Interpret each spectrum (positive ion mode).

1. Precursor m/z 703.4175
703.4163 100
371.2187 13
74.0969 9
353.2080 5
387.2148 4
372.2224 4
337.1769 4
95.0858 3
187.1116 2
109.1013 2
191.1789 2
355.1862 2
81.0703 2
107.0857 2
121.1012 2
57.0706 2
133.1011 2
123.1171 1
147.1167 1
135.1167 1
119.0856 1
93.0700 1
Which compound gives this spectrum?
By mass alone: 119.0856 C9H11+, 109.1013 C8H13+, 107.0857 C8H11+, 95.0858 C7H11+, 93.0700 C7H9+, 81.0703 C6H9+, 74.0969 C4H12N+. RT = 9.8 min

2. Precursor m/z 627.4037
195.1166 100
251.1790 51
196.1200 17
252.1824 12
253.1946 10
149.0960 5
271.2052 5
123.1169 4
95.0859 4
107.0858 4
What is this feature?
Ion formula probably C41H55O5+. RT = 9.8 min.
Assigned peaks: 95.0859 = C7H11+; 107.0858 = C8H11+; 195.1166 = C15H15+; 251.1790 = C19H23+; 253.1946 = C19H25+; 271.2052 = C19H27O+

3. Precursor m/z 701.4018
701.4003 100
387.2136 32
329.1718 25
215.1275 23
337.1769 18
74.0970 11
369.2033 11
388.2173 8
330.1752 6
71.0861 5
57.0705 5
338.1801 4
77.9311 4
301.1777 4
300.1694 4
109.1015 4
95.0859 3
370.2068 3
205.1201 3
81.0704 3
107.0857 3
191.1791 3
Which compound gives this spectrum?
Ion formula probably C41H58NaO8+. Another ion of the same compound would help confirm this. RT = 9.9 min.
Assigned peaks: 57.0705 = C4H9+; 71.0861 = C5H11+; 81.0704 = C6H9+; 95.0859 = C7H11+; 107.0857 = C8H11+; 109.1015 = C8H13+; 191.1791 = C14H23+; 205.1201 = C11H18NaO2+; 215.1275 = C11H19O4+; 300.1694 = C17H25NaO3+•; 301.1777 = C17H26NaO3+; 329.1718 = C18H26NaO4+; 337.1769 = C20H26NaO3+; 369.2033 = C21H30NaO4+; 387.2136 = C21H32NaO5+; 701.4003 = C41H58NaO8+ (precursor)

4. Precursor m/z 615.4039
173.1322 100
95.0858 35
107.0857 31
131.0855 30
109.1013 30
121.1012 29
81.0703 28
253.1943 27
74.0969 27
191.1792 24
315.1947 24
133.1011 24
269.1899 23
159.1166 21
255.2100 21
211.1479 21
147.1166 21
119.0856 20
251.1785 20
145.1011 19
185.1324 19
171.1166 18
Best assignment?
By mass alone: 119.0856 C9H11+, 109.1013 C8H13+, 107.0857 C8H11+, 95.0858 C7H11+, 81.0703 C6H9+, 74.0969 C4H12N+. RT = 9.9 min

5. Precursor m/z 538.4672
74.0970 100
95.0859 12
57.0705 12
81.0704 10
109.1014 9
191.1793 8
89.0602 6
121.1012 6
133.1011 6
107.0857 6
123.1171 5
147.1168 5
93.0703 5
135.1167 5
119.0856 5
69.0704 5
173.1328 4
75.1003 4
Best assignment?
Ion formula probably C29H64NO7+. A better scan would help confirm this. RT = 9.9 min.
Assigned peaks: 57.0705 = C4H9+; 69.0704 = C5H9+; 81.0704 = C6H9+; 93.0703 = C7H9+; 95.0859 = C7H11+; 107.0857 = C8H11+; 109.1014 = C8H13+; 119.0856 = C9H11+; 191.1793 = C14H23+

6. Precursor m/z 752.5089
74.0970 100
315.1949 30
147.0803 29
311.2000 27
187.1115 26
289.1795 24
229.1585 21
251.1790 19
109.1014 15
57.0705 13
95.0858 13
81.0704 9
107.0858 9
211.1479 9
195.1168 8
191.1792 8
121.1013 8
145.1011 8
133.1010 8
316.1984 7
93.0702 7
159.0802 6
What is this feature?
By mass alone: 159.0802 C11H11O+, 147.0803 C10H11O+, 109.1014 C8H13+, 107.0858 C8H11+, 95.0858 C7H11+, 93.0702 C7H9+, 81.0704 C6H9+, 74.0970 C4H12N+. RT = 9.9 min

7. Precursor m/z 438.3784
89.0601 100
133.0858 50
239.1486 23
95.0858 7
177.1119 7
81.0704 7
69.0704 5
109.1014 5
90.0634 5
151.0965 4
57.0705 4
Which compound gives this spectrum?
Ion C23H52NO6+, likely [M+NH4]+ of C23H48O6; structure open. RT = 9.9 min.
Structure candidates for C23H48O6 [M+NH4]+, most likely first: 0.13 2-[2-[2-[2-(2-tridecoxyethoxy)ethoxy]ethoxy]ethoxy]ethanol, CCCCCCCCCCCCCOCCOCCOCCOCCOCCO; 0.08 CCCCCCCCCCCC(C)OCCOCCOCCOCCOCCO (in silico); 0.03 CCCCCCCC(CCCCC)OCCOCCOCCOCCOCCO; 0.76 not listed
Assigned peaks: 57.0705 = C4H9+; 69.0704 = C5H9+; 81.0704 = C6H9+; 95.0858 = C7H11+; 109.1014 = C8H13+; 151.0965 = C6H15O4+; 239.1486 = C10H23O6+

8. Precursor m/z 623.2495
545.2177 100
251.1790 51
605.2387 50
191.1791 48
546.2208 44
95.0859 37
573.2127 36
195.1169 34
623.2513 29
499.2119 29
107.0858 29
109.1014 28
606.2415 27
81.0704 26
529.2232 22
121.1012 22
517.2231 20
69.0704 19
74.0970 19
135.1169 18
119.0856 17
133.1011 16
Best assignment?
Ion formula probably C35H35N4O7+. RT = 9.9 min.
Assigned peaks: 69.0704 = C5H9+; 74.0970 = C4H12N+; 81.0704 = C6H9+; 95.0859 = C7H11+; 107.0858 = C8H11+; 109.1014 = C8H13+; 119.0856 = C9H11+; 191.1791 = C14H23+; 195.1169 = C15H15+; 251.1790 = C19H23+; 499.2119 = C31H31O6+; 545.2177 = C33H29N4O4+ (C2H6O3 lost); 573.2127 = C34H29N4O5+ (CH6O2 lost); 605.2387 = C35H33N4O6+ (H2O lost); 623.2513 = C35H35N4O7+ (precursor)

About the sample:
Source given for the study: environmental samples
Acquired on: Q Exactive HF
Preparation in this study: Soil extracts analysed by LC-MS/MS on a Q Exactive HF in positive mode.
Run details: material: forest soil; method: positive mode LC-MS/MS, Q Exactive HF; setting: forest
Project: Tuebingen Forest Soil Meta-Metabolome
